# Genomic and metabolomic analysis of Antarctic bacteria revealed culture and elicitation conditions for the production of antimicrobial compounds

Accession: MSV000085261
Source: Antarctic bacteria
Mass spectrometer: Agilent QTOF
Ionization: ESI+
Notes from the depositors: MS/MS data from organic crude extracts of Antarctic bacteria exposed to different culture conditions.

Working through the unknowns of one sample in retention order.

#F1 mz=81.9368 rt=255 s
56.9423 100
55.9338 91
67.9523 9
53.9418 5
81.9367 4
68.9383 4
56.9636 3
Reads as inorganic or metal-containing ion. (p = 0.80)

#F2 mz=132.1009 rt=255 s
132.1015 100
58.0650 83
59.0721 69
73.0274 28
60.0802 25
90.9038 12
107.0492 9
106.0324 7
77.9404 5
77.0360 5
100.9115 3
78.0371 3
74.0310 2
Neutral losses: C3H9N to 73.0274. Tentatively Beta-alanine betaine, C[N+](C)(C)CCC(=O)[O-] or a related isomer (C6H13NO2, [M+H]+). (p = 0.52).
Chance of each structure for C6H13NO2 [M+H]+: Beta-alanine betaine, C[N+](C)(C)CCC(=O)[O-]: 45%; other: 55%

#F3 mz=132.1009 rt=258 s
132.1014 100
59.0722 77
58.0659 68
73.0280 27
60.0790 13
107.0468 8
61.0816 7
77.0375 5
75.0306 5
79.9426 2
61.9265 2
Neutral losses: C3H9N to 73.0280. Main product ions: 73.0280 C3H5O2+, 60.0790 C3H10N+, 58.0659 C3H8N+. Tentatively Beta-alanine betaine, C[N+](C)(C)CCC(=O)[O-] or a related isomer (C6H13NO2, [M+H]+). (p = 0.52).
Chance of each structure for C6H13NO2 [M+H]+: Beta-alanine betaine, C[N+](C)(C)CCC(=O)[O-]: 45%; other: 55%

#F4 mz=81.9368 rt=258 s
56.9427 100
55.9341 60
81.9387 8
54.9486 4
Reads as inorganic or metal-containing ion. (p = 0.80)

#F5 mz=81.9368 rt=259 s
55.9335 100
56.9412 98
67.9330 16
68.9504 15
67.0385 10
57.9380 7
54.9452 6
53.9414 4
Reads as inorganic or metal-containing ion. (p = 0.80)

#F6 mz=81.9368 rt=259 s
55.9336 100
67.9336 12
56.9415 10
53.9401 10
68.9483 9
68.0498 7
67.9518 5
Reads as inorganic or metal-containing ion. (p = 0.80)

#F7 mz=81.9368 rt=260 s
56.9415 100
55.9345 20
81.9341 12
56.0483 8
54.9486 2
Reads as inorganic or metal-containing ion. This scan alone may not settle the call. (p = 0.78)

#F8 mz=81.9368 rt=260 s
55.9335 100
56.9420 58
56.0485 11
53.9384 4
Reads as inorganic or metal-containing ion. (p = 0.80)
